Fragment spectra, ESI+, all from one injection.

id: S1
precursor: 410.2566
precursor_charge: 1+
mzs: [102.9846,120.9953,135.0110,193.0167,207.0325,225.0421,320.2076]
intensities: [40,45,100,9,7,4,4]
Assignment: Tentative composition C19H40NO6S+. Confidence 0.66. Retention time: 442 s.
Possible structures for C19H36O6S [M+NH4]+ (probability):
CCCCCCCCCCCCOC(=O)CCS(=O)(=O)CCC(=O)OC (in silico) (15%)
other (85%)
Annotated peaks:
102.9846: C3H3O2S+
120.9953: C3H5O3S+
135.0110: C4H7O3S+
193.0167: C6H9O5S+
207.0325: C7H11O5S+
225.0421: C7H13O6S+ (loss of C12H27N)

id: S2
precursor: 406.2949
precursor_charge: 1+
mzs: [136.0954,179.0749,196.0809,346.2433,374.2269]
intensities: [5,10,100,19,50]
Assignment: Composition C24H40NO4+; not identified further. This scan alone may not settle the call. Much of the strong signal is not assigned to this ion. Retention time: 448 s.

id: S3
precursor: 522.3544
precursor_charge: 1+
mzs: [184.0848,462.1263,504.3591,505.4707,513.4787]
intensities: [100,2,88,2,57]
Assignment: Tentative composition C26H53NO7P+. This scan alone may not settle the call. Much of the strong signal is not assigned to this ion. Retention time: 449 s.

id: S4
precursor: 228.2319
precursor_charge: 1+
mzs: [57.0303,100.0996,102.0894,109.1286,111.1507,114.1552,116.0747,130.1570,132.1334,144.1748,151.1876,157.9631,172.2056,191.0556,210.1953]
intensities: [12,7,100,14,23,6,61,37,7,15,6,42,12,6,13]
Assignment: Tentative composition C14H30NO+. This scan alone may not settle the call. Retention time: 458 s.

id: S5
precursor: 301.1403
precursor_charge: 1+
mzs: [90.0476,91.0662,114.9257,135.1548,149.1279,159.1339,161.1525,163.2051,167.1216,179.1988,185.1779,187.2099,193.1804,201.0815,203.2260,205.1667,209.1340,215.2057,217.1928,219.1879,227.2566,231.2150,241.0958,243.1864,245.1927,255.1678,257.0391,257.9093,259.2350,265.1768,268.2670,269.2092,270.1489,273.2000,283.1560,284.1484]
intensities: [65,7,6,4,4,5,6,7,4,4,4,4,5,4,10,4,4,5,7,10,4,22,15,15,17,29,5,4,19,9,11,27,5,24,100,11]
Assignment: Composition C16H22NaO4+; not identified further. This ion alone may not settle the call. Retention time: 460 s.

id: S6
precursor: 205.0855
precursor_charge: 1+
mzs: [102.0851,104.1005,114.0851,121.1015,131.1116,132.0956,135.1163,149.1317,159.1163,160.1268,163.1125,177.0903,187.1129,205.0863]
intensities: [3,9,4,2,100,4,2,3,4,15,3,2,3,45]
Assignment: Tentative composition C12H13O3+. This scan alone may not settle the call. Retention time: 462 s.

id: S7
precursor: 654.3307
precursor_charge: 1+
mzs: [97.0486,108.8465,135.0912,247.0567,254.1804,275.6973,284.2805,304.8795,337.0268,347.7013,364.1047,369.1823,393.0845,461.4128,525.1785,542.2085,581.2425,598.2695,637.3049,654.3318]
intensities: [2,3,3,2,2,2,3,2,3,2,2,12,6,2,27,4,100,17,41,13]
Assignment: Tentative composition C33H54NO8P2+. Confidence 0.58. Retention time: 465 s.
Possible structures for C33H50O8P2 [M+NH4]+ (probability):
CC(C)(C)c1ccc(OP2(=O)OCC3(CO2)COP(=O)(Oc2ccc(C(C)(C)C)cc2C(C)(C)C)OC3)c(C(C)(C)C)c1 (33%)
other (67%)
Annotated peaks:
369.1823: C19H30O5P+
393.0845: C15H23O8P2+
525.1785: C25H35O8P2+ (loss of C8H19N)
581.2425: C29H43O8P2+ (loss of C4H11N)
598.2695: C29H46NO8P2+ (loss of C4H8)
637.3049: C33H51O8P2+ (loss of NH3)
654.3318: precursor

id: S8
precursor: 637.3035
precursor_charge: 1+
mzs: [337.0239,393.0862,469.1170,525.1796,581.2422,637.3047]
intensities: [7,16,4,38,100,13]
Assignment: Tentative composition C33H51O8P2+. This ion alone may not settle the call. Confidence 0.64. Retention time: 475 s.
Annotated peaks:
337.0239: C11H15O8P2+
393.0862: C15H23O8P2+
469.1170: C21H27O8P2+ (loss of C12H24)
525.1796: C25H35O8P2+ (loss of C8H16)
581.2422: C29H43O8P2+ (loss of C4H8)
637.3047: precursor

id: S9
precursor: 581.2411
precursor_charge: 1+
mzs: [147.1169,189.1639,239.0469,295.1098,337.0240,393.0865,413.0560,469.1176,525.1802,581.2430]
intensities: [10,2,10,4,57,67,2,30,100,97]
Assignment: Mass differences fit C4H8 to 525.1802. By mass alone: 147.1169 C11H15+. Candidate ion formulas, none certain: C29H43O8P2+, score 0.12. Retention time: 477 s.

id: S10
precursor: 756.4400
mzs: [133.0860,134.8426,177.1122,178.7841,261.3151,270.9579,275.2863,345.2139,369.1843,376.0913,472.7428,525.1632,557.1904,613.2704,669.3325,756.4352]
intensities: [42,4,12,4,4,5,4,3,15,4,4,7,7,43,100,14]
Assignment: By mass alone: 133.0860 C6H13O3+. Possible markers: 133.0860 (polyethylene glycol unit). Candidate ion formulas, none certain: C35H66NO16+, score 0.10. Retention time: 488 s.

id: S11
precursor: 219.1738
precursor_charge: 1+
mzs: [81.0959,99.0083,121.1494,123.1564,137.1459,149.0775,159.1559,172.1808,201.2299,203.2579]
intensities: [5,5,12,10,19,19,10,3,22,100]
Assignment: Tentative composition C15H23O+. This scan alone may not settle the call. Much of the strong signal is not assigned to this ion. Retention time: 491 s.

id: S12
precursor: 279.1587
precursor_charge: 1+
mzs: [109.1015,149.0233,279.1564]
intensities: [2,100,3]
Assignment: [M+H]+ of C16H22O4; a weak lead is Dibutyl phthalate, CCCCOC(=O)c1ccccc1C(=O)OCCCC or something close to it. Class: Benzene and substituted derivatives. Confidence 0.52. Retention time: 491 s.
Possible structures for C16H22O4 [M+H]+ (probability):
Dibutyl phthalate, CCCCOC(=O)c1ccccc1C(=O)OCCCC (52%)
Diisobutyl phthalate, CC(C)COC(=O)c1ccccc1C(=O)OCC(C)C (7%)
MEHP, CCCCC(CC)COC(=O)c1ccccc1C(=O)O (5%)
other (36%)
Annotated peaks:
149.0233: C8H5O3+ (loss of C8H18O)
279.1564: precursor

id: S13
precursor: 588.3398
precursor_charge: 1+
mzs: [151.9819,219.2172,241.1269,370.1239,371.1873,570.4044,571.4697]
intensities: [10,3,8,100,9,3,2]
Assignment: Tentative composition C33H47N3NaO5+. This scan alone may not settle the call. Much of the strong signal is not assigned to this ion. Retention time: 494 s.

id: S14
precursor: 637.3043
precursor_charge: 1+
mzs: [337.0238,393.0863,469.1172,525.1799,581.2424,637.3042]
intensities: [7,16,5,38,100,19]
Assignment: Mass differences fit C4H8 to 581.2424. Candidate ion formulas, none certain: C27H50NaO15+, score 0.52. The first would be C27H50O15 as [M+Na]+. Under C27H50NaO15+: fragment formulas: 581.2424 C23H42NaO15+, 525.1799 C19H34NaO15+, 469.1172 C15H26NaO15+, 393.0863 C11H21O15+, 337.0238 C7H13O15+. Retention time: 505 s.

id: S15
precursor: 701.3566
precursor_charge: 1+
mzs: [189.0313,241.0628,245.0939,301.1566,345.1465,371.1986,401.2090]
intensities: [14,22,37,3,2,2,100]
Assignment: Tentative composition C35H59O10P2+. Confidence 0.75. Retention time: 507 s.
Annotated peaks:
189.0313: C7H10O4P+
241.0628: C11H14O4P+
245.0939: C11H18O4P+
401.2090: C20H34O6P+

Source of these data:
Acquired on: LTQ Velos ETD
Method: lipidomics LC-MS/MS positive mode
Run type: pooled QC
Title: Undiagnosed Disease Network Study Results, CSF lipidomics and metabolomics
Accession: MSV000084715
